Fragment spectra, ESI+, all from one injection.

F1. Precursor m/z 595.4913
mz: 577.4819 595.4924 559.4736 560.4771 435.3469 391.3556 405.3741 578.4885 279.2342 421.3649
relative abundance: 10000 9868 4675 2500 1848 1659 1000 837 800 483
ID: C36H67O6+; most likely C36H66O6 as [M+H]+. No structure assigned. Confidence 0.87. Observed at 138 s.

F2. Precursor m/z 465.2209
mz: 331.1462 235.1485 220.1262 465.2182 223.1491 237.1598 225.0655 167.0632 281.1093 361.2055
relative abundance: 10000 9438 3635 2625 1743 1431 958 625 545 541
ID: Formula candidates: C27H33N2O3S+ (94% of fragment height). Observed at 139 s.

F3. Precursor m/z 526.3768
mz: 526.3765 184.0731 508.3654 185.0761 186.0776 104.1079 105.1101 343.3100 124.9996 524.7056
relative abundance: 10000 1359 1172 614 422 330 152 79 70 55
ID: Precursor loses H2O to 508.3654. By mass alone: 104.1079 C5H14NO+. Commonly read as 104.1079 (choline), though other structures fit. Observed at 139 s.

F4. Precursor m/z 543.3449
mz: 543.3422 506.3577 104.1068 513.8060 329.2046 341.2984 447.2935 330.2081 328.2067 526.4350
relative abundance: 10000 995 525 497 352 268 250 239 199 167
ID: By mass alone: 104.1068 C5H14NO+. Commonly read as 104.1068 (choline), though other structures fit. Observed at 140 s.

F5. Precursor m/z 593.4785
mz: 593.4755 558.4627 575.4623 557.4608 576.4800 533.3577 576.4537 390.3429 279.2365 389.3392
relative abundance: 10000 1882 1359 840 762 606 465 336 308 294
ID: The ion is C36H65O6+. A better scan would help confirm this. Observed at 140 s.

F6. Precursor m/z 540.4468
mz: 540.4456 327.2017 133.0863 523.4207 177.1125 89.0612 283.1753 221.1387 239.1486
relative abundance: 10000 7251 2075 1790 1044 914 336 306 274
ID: C28H62NO8+; most likely C28H58O8 as [M+NH4]+. No structure assigned. Confidence 0.87. Observed at 142 s.
Chance of each structure for C28H58O8 [M+NH4]+: CCCCCCCCCCCCCCOCCOCCOCCOCCOCCOCCOCCO (0.26); CCCCCCCCCCCCC(C)OCCOCCOCCOCCOCCOCCOCCO (in silico) (0.06); none of these (0.68)

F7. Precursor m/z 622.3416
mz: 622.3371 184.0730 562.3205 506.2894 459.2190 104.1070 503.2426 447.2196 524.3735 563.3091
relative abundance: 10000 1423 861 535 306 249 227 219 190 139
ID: Precursor loses C2H4O2 to 562.3205. By mass alone: 104.1070 C5H14NO+. Commonly read as 104.1070 (choline), though other structures fit. Observed at 143 s.

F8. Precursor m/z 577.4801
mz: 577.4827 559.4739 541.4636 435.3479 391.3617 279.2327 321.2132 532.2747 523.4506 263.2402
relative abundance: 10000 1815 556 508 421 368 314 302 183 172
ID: Tentative composition C36H65O5+. A better scan would help confirm this. Confidence 0.82. Observed at 145 s.

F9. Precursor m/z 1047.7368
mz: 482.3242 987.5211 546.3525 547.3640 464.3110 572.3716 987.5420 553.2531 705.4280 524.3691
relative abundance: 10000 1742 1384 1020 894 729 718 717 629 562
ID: Tentative composition C52H109N2O14P2+. A better scan would help confirm this. Confidence 0.88. Observed at 146 s.

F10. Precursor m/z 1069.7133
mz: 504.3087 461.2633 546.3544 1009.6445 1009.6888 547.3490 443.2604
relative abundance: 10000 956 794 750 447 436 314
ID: Probably LPC 18:0, C26H54NO7P, as [2M+Na]+. This ion alone may not settle the call. Confidence 0.84. Observed at 146 s.

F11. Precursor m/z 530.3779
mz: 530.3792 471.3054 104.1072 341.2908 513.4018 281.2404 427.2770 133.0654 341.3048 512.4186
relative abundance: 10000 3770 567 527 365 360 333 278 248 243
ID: Precursor loses C3H9N to 471.3054. By mass alone: 104.1072 C5H14NO+. Commonly read as 104.1072 (choline), though other structures fit. Observed at 147 s.

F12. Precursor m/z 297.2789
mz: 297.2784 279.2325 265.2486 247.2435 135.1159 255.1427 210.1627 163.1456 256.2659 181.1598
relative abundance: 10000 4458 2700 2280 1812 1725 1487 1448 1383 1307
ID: Tentative composition C19H37O2+. Observed at 149 s.

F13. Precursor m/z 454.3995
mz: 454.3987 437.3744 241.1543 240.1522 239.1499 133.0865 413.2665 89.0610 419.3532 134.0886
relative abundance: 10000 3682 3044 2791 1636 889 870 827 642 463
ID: Tentative composition C24H54NO6+. What was isolated is the M+2 isotope of that ion. Observed at 150 s.

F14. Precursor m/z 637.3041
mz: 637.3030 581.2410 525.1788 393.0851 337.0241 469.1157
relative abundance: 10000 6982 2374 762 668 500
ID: Tentative composition C33H51O8P2+. This ion alone may not settle the call. Confidence 0.76. Observed at 151 s.

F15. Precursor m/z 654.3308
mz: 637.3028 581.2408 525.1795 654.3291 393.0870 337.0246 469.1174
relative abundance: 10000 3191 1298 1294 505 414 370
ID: Tentatively CC(C)(C)c1ccc(OP2(=O)OCC3(CO2)COP(=O)(Oc2ccc(C(C)(C)C)cc2C(C)(C)C)OC3)c(C(C)(C)C)c1 (C33H50O8P2, [M+NH4]+). Confidence 0.63. Observed at 151 s.
Chance of each structure for C33H50O8P2 [M+NH4]+: CC(C)(C)c1ccc(OP2(=O)OCC3(CO2)COP(=O)(Oc2ccc(C(C)(C)C)cc2C(C)(C)C)OC3)c(C(C)(C)C)c1 (0.63); none of these (0.37)

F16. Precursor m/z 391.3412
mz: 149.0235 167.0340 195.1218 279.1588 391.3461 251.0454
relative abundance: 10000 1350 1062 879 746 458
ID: The ion is C22H47O5+. A better scan would help confirm this. Observed at 152 s.

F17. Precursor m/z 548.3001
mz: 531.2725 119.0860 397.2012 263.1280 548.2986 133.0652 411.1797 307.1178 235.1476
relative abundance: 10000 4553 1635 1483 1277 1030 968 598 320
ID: C33H42NO6+; most likely C33H38O6 as [M+NH4]+. No structure assigned. Confidence 0.90. Observed at 153 s.

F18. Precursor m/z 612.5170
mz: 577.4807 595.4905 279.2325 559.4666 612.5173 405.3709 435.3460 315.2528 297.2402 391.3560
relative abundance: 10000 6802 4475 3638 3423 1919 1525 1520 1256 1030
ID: C36H70NO6+; most likely C36H66O6 as [M+NH4]+. No structure assigned. Confidence 0.85. Observed at 153 s.

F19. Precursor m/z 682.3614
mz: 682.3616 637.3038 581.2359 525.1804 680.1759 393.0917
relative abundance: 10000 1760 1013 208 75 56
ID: Formula candidates: C31H56NO15+ (92% of fragment height). Precursor loses C2H7N to 637.3038. Observed at 153 s.

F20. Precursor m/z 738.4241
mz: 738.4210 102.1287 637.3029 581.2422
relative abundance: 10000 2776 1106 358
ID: Formula candidates: C35H64NO15+ (78% of fragment height). By mass alone: 102.1287 C6H16N+. Observed at 154 s.

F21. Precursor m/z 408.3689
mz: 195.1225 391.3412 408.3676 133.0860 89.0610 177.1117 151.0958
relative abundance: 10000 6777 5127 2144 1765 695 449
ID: [M+NH4]+ of C22H46O5; a weak lead is 2-[2-[2-(2-tetradecoxyethoxy)ethoxy]ethoxy]ethanol, CCCCCCCCCCCCCCOCCOCCOCCOCCO or something close to it. Confidence 0.51. Observed at 155 s.
Chance of each structure for C22H46O5 [M+NH4]+: 2-[2-[2-(2-tetradecoxyethoxy)ethoxy]ethoxy]ethanol, CCCCCCCCCCCCCCOCCOCCOCCOCCO (0.51); none of these (0.49)

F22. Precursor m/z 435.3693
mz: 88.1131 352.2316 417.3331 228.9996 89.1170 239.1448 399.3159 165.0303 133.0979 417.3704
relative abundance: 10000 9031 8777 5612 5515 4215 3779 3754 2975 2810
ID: Tentative composition C24H51O6+. A better scan would help confirm this. Observed at 155 s.

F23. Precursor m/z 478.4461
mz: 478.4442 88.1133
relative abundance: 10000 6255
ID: By mass alone: 88.1133 C5H14N+. Observed at 155 s.

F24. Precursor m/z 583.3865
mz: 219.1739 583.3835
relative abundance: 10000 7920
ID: Tentative composition C33H51N4O5+. Confidence 0.57. Observed at 155 s.
Chance of each structure for C33H47N3O5 [M+NH4]+: CC(C)(C)c1cc(Cn2c(=O)[nH]c(=O)n(Cc3cc(C(C)(C)C)c(O)c(C(C)(C)C)c3)c2=O)cc(C(C)(C)C)c1O (0.46); none of these (0.54)

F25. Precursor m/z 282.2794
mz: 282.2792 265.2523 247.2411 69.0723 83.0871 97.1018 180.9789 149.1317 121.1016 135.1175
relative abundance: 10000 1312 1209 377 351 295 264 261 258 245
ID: C18H36NO+; most likely C18H35NO as [M+H]+. No structure assigned. Confidence 0.76. Observed at 158 s.

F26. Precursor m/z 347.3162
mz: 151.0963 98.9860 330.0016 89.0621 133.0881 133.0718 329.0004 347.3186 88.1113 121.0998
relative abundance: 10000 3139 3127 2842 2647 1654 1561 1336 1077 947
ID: [M+H]+ of C20H42O4; a weak lead is 2-[2-(2-tetradecoxyethoxy)ethoxy]ethanol, CCCCCCCCCCCCCCOCCOCCOCCO or something close to it. Observed at 159 s.

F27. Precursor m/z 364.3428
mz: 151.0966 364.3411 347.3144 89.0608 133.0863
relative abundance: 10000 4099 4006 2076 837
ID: [M+NH4]+ of C20H42O4; probably 2-[2-(2-tetradecoxyethoxy)ethoxy]ethanol, CCCCCCCCCCCCCCOCCOCCOCCO or a near isomer. Class: Organooxygen compounds. Confidence 0.72. Observed at 159 s.
Chance of each structure for C20H42O4 [M+NH4]+: 2-[2-(2-tetradecoxyethoxy)ethoxy]ethanol, CCCCCCCCCCCCCCOCCOCCOCCO (0.72); none of these (0.28)

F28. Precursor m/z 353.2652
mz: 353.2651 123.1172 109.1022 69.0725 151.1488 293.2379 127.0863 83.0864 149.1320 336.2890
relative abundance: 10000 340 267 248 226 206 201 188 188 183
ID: By mass alone: 151.1488 C11H19+, 123.1172 C9H15+, 109.1022 C8H13+, 83.0864 C6H11+. Observed at 163 s.

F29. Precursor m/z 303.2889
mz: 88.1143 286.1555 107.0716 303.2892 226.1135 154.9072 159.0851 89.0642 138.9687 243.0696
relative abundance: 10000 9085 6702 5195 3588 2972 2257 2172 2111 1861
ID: The ion is C18H39O3+. This ion alone may not settle the call. Observed at 164 s.

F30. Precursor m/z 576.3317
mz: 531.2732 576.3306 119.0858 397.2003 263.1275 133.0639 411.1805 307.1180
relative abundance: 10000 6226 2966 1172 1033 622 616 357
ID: Formula candidates: C35H46NO6+ (90% of fragment height); C28H51NO9P+ (97% of fragment height). Precursor loses C2H7N to 531.2732. By mass alone: 119.0858 C9H11+. Observed at 166 s.

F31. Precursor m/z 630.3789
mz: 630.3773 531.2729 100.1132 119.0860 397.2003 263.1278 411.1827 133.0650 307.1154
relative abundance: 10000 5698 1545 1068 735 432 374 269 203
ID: Formula candidates: C39H52NO6+ (91% of fragment height). By mass alone: 119.0860 C9H11+, 100.1132 C6H14N+. Observed at 166 s.

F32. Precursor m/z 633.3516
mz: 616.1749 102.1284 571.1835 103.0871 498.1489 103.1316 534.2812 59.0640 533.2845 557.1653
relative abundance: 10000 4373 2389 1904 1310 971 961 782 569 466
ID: By mass alone: 103.0871 C4H11N2O+, 102.1284 C6H16N+. Observed at 167 s.

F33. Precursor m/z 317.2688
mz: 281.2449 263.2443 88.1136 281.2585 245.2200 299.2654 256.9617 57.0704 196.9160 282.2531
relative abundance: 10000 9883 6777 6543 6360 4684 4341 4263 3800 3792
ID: C18H37O4+; most likely C18H36O4 as [M+H]+. No structure assigned. Observed at 167 s.

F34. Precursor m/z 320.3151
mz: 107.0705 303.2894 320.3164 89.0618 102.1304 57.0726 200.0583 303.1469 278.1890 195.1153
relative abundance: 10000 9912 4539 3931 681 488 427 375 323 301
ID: Tentative composition C18H42NO3+. A better scan would help confirm this. Confidence 0.74. Observed at 167 s.
Chance of each structure for C18H38O3 [M+NH4]+: 2-(2-tetradecoxyethoxy)ethanol, CCCCCCCCCCCCCCOCCOCCO (0.34); none of these (0.66)

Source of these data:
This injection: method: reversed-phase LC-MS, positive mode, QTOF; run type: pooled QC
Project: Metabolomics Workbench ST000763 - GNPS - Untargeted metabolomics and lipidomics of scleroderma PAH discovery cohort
